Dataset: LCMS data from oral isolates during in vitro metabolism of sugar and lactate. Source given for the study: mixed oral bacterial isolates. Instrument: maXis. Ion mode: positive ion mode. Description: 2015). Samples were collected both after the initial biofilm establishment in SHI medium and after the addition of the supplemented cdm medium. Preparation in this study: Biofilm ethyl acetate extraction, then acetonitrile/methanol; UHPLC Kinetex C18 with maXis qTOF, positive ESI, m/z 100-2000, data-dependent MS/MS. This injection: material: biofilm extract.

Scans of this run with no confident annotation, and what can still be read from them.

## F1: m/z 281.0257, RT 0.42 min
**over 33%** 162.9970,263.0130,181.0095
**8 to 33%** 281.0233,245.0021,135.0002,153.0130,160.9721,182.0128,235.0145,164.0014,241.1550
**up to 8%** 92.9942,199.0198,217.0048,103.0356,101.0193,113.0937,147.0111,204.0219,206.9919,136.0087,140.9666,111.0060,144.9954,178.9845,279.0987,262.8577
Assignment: Precursor loses H2O to 263.0130, 2 H2O to 245.0021. No confident formula. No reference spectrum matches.

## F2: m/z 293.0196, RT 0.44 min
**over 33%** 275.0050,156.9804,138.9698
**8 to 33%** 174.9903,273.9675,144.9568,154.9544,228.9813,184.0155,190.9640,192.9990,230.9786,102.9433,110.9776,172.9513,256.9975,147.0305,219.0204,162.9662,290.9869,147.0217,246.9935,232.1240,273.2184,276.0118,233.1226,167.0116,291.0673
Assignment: Precursor loses H2O to 275.0050, 2 H2O to 256.9975. Tentative formulas, best first: C7H9N4O7S+ (score 0.19, explains 78%). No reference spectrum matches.

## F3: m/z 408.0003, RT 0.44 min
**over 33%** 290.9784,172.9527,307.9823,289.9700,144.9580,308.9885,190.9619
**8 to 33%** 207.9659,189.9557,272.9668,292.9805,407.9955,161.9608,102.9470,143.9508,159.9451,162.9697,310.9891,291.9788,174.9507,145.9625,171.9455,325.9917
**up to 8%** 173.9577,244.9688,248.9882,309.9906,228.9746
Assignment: Reads as inorganic or metal-containing ion.

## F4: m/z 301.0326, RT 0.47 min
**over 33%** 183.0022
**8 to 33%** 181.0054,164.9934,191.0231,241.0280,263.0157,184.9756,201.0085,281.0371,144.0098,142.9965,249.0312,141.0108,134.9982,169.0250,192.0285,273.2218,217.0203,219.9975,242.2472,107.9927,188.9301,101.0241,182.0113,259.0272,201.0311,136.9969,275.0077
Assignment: Small ions: 142.9965 C5H3O5+. Tentative formulas, best first: C11H13N2O4S2+ (score 0.39, explains 87%). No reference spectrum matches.

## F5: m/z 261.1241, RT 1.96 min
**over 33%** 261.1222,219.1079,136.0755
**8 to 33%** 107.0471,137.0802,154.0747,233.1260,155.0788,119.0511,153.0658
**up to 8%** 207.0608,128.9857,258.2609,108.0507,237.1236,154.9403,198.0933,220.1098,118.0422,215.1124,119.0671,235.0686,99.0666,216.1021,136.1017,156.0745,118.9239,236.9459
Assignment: The ion is C14H17N2O3+.

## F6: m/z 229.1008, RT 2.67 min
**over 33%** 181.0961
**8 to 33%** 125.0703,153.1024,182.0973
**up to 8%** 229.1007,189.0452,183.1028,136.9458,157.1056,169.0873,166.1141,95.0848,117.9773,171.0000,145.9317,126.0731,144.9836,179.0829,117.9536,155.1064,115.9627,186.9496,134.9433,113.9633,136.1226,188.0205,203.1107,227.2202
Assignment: Tentatively cyclo(methionylpropyl), CSCCC1NC(=O)C2CCCN2C1=O or a related isomer (C10H16N2O2S, [M+H]+). A better scan would help confirm this.
Assigned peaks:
  m/z 229.1007 precursor
  m/z 181.0961 C9H13N2O2+ loss of CH4S
  m/z 157.1056 C9H17S+ loss of CN2O2
  m/z 153.1024 C8H13N2O+ loss of C2H4OS
  m/z 125.0703 C6H9N2O+
  m/z 95.0848 C7H11+
Chance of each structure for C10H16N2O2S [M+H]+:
  cyclo(methionylpropyl), CSCCC1NC(=O)C2CCCN2C1=O (55%)
  something else (45%)

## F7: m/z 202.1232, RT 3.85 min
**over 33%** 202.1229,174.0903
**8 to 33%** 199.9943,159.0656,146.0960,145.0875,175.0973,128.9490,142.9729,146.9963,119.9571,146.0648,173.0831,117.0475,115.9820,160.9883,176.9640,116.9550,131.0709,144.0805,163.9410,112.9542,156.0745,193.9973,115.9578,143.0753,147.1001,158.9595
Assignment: Likely formula C13H15NO ([M+H]+, ion C13H16NO+).

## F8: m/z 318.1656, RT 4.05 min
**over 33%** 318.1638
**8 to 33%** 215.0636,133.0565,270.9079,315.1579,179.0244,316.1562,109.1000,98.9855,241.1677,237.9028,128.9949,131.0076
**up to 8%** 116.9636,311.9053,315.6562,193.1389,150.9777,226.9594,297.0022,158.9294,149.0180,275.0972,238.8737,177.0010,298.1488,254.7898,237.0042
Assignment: Tentative composition C19H25ClNO+.

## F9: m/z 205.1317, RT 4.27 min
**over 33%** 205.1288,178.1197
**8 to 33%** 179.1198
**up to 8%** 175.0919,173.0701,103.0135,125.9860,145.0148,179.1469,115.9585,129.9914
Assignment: The ion is C10H18N2NaO+. A better scan would help confirm this.
Assigned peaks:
  m/z 205.1288 precursor
  m/z 178.1197 C9H17NNaO+ loss of HCN
  m/z 103.0135 C5H4NaO+

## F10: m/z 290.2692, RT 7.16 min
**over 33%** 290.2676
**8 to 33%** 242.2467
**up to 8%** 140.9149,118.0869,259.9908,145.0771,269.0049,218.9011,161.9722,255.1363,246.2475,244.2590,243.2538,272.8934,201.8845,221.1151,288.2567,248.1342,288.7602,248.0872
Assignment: Tentative composition C16H36NO3+. A better scan would help confirm this.

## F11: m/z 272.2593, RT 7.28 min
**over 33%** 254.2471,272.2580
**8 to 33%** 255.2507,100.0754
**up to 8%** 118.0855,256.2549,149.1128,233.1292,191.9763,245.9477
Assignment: Likely formula C16H33NO2 ([M+H]+, ion C16H34NO2+). A better scan would help confirm this.
Assigned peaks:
  m/z 272.2580 precursor
  m/z 254.2471 C16H32NO+ loss of H2O
  m/z 100.0754 C5H10NO+

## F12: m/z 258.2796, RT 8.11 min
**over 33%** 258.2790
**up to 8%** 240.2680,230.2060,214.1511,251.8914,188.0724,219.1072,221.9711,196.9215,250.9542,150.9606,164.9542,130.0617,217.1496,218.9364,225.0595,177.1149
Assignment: Tentative composition C16H36NO+. A better scan would help confirm this.

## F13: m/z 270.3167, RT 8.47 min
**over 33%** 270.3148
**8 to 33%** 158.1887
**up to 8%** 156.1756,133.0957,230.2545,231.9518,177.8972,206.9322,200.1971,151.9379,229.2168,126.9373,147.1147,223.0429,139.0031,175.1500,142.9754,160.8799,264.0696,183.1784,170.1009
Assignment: Tentative composition C18H40N+.

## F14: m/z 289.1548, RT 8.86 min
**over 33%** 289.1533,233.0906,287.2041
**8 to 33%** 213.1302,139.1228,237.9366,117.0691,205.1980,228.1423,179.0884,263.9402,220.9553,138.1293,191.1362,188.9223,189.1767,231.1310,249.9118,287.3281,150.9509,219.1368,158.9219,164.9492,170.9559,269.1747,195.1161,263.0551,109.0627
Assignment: Tentative composition C12H27NaO4P+. A better scan would help confirm this. Much of the strong signal is not assigned to this ion.

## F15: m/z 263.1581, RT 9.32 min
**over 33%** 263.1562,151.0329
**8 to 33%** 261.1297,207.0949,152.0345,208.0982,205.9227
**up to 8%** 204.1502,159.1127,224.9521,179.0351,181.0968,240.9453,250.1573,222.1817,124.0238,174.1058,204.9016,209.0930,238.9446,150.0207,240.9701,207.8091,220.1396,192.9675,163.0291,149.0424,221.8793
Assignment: Tentative composition C15H23N2S+. A better scan would help confirm this.
